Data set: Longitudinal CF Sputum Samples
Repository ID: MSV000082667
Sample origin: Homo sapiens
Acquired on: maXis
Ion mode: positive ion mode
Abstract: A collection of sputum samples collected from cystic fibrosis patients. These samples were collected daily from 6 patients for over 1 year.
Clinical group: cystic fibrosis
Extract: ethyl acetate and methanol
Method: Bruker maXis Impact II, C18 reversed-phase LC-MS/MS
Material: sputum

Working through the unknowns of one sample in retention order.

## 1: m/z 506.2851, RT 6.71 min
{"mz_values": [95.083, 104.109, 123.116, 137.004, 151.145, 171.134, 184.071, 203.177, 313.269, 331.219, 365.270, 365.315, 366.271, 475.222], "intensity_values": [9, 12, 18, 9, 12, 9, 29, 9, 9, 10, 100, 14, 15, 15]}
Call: Tentative composition C24H45NO8P+. This scan alone may not settle the call.
Peak formulas, by exact mass: m/z 123.116 C9H15+; m/z 365.270 C22H37O4+

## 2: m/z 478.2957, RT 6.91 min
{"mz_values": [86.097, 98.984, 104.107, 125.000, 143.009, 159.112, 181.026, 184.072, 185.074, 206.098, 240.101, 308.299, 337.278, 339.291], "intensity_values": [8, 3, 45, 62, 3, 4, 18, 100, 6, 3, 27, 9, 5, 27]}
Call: Low-mass fragments fit 104.107 C5H14NO+, 86.097 C5H12N+. Commonly read as 104.107 (choline), though other structures fit.

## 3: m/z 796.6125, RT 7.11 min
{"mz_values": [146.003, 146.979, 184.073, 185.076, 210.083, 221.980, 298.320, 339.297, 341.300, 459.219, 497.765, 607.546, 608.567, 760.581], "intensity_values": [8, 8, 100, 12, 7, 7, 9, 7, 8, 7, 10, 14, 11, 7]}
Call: Tentative composition C44H88NNaO7P+. Class: Glycerophospholipids. Another ion of the same compound would help confirm this.
Peak formulas, by exact mass: m/z 607.546 C42H71O2+

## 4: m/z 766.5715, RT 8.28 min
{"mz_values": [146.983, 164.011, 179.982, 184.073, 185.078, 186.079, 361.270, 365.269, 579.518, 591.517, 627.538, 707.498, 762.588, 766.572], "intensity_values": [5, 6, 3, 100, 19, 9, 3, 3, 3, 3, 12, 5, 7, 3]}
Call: Ion formula C44H81NO7P+; adduct and structure open. This scan alone may not settle the call.
Peak formulas, by exact mass: m/z 146.983 C4H4O4P+; m/z 164.011 C4H7NO4P+; m/z 707.498 C41H72O7P+ loss of C3H9N; m/z 766.572 C44H81NO7P+ precursor

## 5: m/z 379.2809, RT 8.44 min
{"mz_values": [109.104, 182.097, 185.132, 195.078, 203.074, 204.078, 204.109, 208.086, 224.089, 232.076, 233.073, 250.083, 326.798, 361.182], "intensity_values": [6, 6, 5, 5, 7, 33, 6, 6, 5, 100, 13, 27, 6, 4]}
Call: Ion formula C21H40NaO4+; adduct and structure open. Another ion of the same compound would help confirm this. Some main peaks are unassigned, so the spectrum may be mixed.

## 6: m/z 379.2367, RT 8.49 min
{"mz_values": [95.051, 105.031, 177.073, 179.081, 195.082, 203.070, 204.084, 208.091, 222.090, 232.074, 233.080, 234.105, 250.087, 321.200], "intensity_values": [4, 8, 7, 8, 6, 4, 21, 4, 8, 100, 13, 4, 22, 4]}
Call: Ion formula C24H31N2O2+; adduct and structure open. Another ion of the same compound would help confirm this. Some main peaks are unassigned, so the spectrum may be mixed.

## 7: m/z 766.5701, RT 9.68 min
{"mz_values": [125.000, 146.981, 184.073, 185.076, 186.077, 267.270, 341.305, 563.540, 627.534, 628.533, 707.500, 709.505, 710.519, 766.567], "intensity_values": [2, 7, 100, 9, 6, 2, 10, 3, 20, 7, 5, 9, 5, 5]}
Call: Tentative composition C44H81NO7P+. Class: Glycerophospholipids.
Peak formulas, by exact mass: m/z 341.305 C21H41O3+; m/z 627.534 C41H71O4+; m/z 707.500 C41H72O7P+ loss of C3H9N; m/z 766.567 C44H81NO7P+ precursor

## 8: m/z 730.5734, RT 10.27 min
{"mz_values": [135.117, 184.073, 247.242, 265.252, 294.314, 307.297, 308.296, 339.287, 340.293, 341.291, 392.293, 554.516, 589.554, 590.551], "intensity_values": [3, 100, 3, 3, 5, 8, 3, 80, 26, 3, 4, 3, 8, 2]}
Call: Ion formula C41H81NO7P+; adduct and structure open.
